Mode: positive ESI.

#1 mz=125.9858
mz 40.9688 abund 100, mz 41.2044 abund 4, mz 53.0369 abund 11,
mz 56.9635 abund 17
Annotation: Reads as inorganic or metal-containing ion. tR 73 s.

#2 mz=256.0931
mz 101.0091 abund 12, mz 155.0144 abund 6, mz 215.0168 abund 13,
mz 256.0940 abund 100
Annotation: Ion formula probably C13H15NNaO3+. This ion alone may not settle the call. tR 88 s.

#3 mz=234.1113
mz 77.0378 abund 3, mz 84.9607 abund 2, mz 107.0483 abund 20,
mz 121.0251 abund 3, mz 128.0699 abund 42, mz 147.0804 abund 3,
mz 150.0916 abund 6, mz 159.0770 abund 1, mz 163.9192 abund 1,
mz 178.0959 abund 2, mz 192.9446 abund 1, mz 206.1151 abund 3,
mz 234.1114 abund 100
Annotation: Likely formula C13H15NO3 ([M+H]+, ion C13H16NO3+). tR 89 s.
Peaks:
77.0378 = C6H5+
107.0483 = C7H7O+
128.0699 = C6H10NO2+
147.0804 = C10H11O+ (C3H5NO2 lost)
150.0916 = C9H12NO+ (C4H4O2 lost)
206.1151 = C12H16NO2+ (CO lost)
234.1114 = C13H16NO3+ (precursor)

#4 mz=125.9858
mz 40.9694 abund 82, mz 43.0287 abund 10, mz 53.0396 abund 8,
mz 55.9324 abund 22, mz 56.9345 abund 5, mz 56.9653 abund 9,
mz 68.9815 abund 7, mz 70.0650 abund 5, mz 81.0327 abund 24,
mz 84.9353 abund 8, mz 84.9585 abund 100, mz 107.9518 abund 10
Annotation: Reads as inorganic or metal-containing ion. tR 68 s.

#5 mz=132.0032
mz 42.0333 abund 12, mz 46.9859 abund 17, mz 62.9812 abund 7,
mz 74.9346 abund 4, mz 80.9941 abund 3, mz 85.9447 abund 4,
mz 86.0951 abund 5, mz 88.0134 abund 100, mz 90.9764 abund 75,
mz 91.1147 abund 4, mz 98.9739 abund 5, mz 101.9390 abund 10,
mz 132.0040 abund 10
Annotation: Likely salt cluster ion: C3H4NO2Na2+. A better scan would help confirm this. tR 98 s.

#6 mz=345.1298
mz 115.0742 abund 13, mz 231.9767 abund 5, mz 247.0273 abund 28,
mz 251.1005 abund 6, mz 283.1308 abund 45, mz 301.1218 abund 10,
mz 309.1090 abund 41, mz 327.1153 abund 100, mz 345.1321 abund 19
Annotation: Ion formula probably C17H22NaO6+. This ion alone may not settle the call. tR 126 s.

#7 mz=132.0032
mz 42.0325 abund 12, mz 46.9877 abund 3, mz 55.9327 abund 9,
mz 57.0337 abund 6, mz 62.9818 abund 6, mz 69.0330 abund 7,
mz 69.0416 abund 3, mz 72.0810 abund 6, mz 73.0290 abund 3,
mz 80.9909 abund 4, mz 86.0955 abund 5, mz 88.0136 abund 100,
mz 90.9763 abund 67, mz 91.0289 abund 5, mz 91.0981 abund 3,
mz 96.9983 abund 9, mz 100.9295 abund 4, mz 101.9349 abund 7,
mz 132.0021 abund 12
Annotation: Reads as inorganic or metal-containing ion. A better scan would help confirm this. tR 128 s.

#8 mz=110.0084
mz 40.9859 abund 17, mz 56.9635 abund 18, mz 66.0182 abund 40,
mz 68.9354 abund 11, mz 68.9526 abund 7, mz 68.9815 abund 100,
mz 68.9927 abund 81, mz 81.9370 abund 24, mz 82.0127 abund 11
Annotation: Ion formula probably CH4NO5+. Some main peaks are unassigned, so the spectrum may be mixed. tR 109 s.

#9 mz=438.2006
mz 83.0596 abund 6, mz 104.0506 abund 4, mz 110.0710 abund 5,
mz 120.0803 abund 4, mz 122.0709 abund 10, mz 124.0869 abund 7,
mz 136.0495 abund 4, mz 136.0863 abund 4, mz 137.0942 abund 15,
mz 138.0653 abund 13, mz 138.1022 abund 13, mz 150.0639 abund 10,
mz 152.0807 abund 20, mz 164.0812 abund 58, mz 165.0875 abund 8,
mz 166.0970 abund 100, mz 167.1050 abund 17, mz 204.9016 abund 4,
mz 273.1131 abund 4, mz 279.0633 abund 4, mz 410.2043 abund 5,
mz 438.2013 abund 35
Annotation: Tentative formulas, best first: C24H28N3O5+ (score 0.20, explains 97%). tR 106 s.

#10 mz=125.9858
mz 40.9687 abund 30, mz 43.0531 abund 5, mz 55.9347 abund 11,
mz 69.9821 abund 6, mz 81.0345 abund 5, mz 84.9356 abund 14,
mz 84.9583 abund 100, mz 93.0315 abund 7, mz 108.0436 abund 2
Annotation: Reads as inorganic or metal-containing ion. tR 104 s.

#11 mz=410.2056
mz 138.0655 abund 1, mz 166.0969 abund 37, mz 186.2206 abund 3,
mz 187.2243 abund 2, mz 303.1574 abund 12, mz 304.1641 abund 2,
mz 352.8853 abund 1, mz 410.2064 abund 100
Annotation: Tentative formulas, best first: C23H28N3O4+ (score 0.20, explains 79%). tR 82 s.

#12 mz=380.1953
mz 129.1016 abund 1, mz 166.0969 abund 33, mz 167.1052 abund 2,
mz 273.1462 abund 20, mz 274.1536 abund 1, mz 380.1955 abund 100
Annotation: Ion formula probably C22H26N3O3+. tR 75 s.
Peaks:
166.0969 = C8H12N3O+
167.1052 = C10H15O2+
273.1462 = C17H21O3+
380.1955 = C22H26N3O3+ (precursor)

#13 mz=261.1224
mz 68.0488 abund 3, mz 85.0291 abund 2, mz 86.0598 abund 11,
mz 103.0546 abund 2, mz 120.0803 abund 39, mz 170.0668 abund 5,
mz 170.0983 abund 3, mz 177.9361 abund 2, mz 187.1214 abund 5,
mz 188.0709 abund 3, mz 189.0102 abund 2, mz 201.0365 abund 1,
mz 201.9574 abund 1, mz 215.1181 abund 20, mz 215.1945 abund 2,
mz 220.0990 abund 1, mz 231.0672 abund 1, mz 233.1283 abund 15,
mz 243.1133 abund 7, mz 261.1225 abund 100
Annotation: [M+H]+ of C14H16N2O3; probably cyclo(-L-Phe-D-6-Hyp), O=C1C(Cc2ccccc2)N=C(O)C2(O)CCCN12 or a near isomer. Class: Carboxylic acids and derivatives. tR 68 s.
Peaks:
68.0488 = C4H6N+
85.0291 = C4H5O2+
86.0598 = C4H8NO+
103.0546 = C8H7+
120.0803 = C8H10N+
187.1214 = C12H15N2+ (C2H2O3 lost)
188.0709 = C11H10NO2+ (C3H7NO lost)
215.1181 = C13H15N2O+ (CH2O2 lost)
233.1283 = C13H17N2O2+ (CO lost)
243.1133 = C14H15N2O2+ (H2O lost)
261.1225 = C14H17N2O3+ (precursor)
Ranked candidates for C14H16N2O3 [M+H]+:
cyclo(Phe-4-Hyp), O=C1C(Cc2ccccc2)N=C(O)C2CC(O)CN12, p=0.30
cyclo(-L-Phe-D-6-Hyp), O=C1C(Cc2ccccc2)N=C(O)C2(O)CCCN12, p=0.22
O=C1NC(Cc2ccccc2)C(=O)N2CCC(O)C12, p=0.08
3S-hydroxylcyclo(S-Pro-S-Phe), O=C1NC(Cc2ccccc2)C(=O)N2C(O)CCC12, p=0.06
not listed, p=0.34

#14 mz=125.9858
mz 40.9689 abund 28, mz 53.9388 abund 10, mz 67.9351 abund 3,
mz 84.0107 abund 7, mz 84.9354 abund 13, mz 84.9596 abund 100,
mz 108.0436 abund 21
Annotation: Reads as inorganic or metal-containing ion. tR 124 s.

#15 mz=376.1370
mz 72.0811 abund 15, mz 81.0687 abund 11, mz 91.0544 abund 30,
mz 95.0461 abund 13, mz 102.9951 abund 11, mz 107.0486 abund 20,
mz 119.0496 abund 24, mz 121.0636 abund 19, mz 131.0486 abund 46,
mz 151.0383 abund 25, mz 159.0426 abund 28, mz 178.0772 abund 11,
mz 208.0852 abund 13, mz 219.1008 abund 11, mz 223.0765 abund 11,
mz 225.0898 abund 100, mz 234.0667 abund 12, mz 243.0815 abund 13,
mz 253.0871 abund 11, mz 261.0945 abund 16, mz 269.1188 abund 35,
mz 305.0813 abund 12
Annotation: Ion formula probably C19H22NO7+. tR 67 s.
Peaks:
72.0811 = C4H10N+
81.0687 = C6H9+
91.0544 = C7H7+
107.0486 = C7H7O+
119.0496 = C8H7O+
121.0636 = C8H9O+
131.0486 = C9H7O+
151.0383 = C8H7O3+
159.0426 = C10H7O2+
219.1008 = C13H15O3+
223.0765 = C15H11O2+
225.0898 = C15H13O2+
243.0815 = C18H11O+
253.0871 = C16H13O3+
261.0945 = C11H17O7+
269.1188 = C17H17O3+
305.0813 = C19H13O4+ (H9NO3 lost)

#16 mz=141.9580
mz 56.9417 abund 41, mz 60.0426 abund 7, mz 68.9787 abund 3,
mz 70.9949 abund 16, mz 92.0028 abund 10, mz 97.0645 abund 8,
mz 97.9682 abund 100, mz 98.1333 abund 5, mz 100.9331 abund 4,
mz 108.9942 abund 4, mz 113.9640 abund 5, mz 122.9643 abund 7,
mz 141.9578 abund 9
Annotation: Reads as inorganic or metal-containing ion. tR 99 s.

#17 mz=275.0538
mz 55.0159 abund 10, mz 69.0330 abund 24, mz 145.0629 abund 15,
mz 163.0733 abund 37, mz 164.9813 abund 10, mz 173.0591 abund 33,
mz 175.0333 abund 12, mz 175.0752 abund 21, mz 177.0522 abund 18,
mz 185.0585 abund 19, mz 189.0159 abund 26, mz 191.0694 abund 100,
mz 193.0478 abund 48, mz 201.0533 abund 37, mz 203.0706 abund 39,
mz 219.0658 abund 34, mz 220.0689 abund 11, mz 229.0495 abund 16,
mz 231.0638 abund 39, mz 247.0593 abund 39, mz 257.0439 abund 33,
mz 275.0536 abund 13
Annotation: Reads as metal adduct ion. tR 95 s.

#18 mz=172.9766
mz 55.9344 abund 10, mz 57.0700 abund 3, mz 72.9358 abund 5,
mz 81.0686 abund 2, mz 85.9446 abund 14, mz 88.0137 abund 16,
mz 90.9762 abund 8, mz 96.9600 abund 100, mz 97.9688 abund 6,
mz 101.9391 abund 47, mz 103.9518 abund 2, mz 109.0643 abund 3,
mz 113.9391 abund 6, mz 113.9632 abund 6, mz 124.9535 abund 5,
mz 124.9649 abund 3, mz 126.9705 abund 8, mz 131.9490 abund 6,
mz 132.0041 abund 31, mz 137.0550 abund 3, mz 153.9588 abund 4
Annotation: Reads as inorganic or metal-containing ion. tR 71 s.

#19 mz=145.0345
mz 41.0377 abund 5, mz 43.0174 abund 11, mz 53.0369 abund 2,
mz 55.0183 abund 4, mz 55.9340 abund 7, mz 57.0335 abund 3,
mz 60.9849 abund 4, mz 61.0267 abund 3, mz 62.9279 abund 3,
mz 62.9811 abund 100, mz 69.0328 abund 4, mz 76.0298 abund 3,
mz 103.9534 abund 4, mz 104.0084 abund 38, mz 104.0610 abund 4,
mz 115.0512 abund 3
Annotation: Reads as inorganic or metal-containing ion. A better scan would help confirm this. tR 73 s.

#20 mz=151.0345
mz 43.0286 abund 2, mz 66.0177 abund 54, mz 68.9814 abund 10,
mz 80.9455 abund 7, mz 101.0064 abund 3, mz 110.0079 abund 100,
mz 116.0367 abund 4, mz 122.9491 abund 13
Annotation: Tentative formulas, best first: C3H7N2O5+ (score 0.13, explains 55%). tR 131 s.

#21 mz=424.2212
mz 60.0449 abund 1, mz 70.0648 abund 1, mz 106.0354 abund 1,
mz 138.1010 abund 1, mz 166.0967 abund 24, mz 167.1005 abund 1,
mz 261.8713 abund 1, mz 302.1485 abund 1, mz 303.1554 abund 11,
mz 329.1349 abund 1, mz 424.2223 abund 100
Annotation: Tentative formulas, best first: C24H30N3O4+ (score 0.31, explains 94%). Small ions: 60.0449 C2H6NO+. tR 122 s.

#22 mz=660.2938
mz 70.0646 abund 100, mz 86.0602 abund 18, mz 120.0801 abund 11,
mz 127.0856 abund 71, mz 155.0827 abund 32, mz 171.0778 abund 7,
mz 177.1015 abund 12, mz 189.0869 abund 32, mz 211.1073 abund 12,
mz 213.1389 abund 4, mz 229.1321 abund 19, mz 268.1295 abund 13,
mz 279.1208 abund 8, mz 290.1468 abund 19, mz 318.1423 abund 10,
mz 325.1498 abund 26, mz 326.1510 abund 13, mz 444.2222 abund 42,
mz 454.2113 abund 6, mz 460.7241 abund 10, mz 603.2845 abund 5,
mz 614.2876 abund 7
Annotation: Ion formula probably C30H42N7O10+. tR 70 s.
Peaks:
70.0646 = C4H8N+
86.0602 = C4H8NO+
120.0801 = C8H10N+
127.0856 = C6H11N2O+
155.0827 = C7H11N2O2+
171.0778 = C7H11N2O3+
177.1015 = C10H13N2O+
211.1073 = C10H15N2O3+
213.1389 = C14H17N2+
229.1321 = C14H17N2O+
614.2876 = C29H40N7O8+ (CH2O2 lost)

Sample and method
Organism: Penicillium atrosanguineum
Acquired on: 6545 Q-TOF LC/MS
Run details: strain: 34669; extract: methanol 1:1; medium: MEA; time: 11 days; genotype: wild type
Title: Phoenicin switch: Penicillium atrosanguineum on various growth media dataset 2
